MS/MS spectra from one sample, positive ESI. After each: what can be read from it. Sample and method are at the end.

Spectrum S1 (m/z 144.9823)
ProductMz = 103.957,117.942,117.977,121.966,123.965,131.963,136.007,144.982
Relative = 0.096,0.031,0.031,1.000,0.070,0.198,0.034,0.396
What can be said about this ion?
Reads as inorganic or metal-containing ion. (p = 0.80). It comes off at 785 s.

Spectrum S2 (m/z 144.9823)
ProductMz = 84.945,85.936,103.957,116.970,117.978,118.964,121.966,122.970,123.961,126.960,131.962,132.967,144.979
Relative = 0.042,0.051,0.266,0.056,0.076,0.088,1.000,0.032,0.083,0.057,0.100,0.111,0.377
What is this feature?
Reads as inorganic or metal-containing ion. (p = 0.80). It comes off at 752 s.

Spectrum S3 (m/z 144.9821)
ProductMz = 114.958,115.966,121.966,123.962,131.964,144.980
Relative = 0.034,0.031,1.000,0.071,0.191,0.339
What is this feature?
Reads as inorganic or metal-containing ion. (p = 0.80). It comes off at 754 s.

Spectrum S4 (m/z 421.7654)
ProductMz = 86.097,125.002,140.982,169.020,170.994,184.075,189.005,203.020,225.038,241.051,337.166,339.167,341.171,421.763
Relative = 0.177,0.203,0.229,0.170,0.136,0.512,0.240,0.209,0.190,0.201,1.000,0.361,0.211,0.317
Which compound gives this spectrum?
Formula: undetermined. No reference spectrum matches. It comes off at 768 s.

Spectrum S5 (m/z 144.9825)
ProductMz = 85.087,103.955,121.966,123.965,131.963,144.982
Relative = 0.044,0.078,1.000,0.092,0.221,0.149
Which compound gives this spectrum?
Reads as inorganic or metal-containing ion. (p = 0.80). It comes off at 786 s.

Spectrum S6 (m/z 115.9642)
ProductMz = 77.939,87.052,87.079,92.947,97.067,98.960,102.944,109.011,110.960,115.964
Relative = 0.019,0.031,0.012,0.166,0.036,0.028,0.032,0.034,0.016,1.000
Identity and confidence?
Reads as inorganic or metal-containing ion. (p = 0.80). It comes off at 782 s.

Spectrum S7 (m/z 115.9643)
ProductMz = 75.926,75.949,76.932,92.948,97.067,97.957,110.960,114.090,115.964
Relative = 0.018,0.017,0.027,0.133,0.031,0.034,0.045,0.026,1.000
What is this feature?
Reads as inorganic or metal-containing ion. This scan alone may not settle the call. (p = 0.77). It comes off at 785 s.

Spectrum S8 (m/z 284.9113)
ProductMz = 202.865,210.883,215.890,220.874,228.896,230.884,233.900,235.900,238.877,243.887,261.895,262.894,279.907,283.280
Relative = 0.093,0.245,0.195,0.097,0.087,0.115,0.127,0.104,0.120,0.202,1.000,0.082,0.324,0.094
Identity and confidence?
Reads as inorganic or metal-containing ion. This scan alone may not settle the call. (p = 0.75). It comes off at 786 s.

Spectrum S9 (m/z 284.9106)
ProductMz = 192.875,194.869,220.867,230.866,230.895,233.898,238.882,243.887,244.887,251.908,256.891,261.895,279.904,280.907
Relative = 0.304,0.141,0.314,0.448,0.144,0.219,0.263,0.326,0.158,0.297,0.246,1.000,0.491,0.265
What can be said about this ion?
Reads as inorganic or metal-containing ion. This scan alone may not settle the call. (p = 0.73). It comes off at 787 s.

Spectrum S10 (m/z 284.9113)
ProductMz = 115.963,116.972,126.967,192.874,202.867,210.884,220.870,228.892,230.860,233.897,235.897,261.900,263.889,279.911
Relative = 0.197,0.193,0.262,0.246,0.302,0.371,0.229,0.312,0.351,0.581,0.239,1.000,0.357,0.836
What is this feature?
Reads as inorganic or metal-containing ion. This scan alone may not settle the call. (p = 0.75). It comes off at 784 s.

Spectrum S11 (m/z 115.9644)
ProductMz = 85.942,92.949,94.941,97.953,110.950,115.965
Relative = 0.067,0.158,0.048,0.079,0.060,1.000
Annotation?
Reads as inorganic or metal-containing ion. This scan alone may not settle the call. (p = 0.74). It comes off at 751 s.

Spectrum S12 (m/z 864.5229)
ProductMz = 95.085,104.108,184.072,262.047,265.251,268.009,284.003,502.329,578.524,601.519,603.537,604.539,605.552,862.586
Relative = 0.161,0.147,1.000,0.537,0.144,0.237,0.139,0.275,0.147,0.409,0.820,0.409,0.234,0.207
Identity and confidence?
Formula: undetermined. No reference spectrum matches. It comes off at 758 s.

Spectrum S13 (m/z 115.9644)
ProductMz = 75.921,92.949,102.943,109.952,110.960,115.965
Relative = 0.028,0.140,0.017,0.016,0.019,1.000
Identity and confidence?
Reads as inorganic or metal-containing ion. This scan alone may not settle the call. (p = 0.74). It comes off at 784 s.

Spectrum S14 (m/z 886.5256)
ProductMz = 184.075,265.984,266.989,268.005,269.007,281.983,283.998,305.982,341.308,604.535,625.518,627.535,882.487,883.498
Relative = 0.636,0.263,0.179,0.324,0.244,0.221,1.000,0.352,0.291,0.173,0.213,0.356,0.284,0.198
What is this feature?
Formula: undetermined. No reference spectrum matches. It comes off at 758 s.

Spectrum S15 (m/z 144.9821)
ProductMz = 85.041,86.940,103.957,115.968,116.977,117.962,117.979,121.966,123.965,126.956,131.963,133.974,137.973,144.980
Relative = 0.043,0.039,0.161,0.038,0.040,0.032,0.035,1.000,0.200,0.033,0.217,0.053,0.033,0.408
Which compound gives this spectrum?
Reads as inorganic or metal-containing ion. (p = 0.80). It comes off at 753 s.

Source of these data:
Species: Homo sapiens
Acquired on: maXis 4G
Preparation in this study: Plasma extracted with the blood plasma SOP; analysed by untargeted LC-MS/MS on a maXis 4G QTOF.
Material: blood plasma
Clinical group: healthy
Study: Nobel twin study blood plasma
Keywords: blood, serum, twins, NAFLD, Cirrhosis
Repository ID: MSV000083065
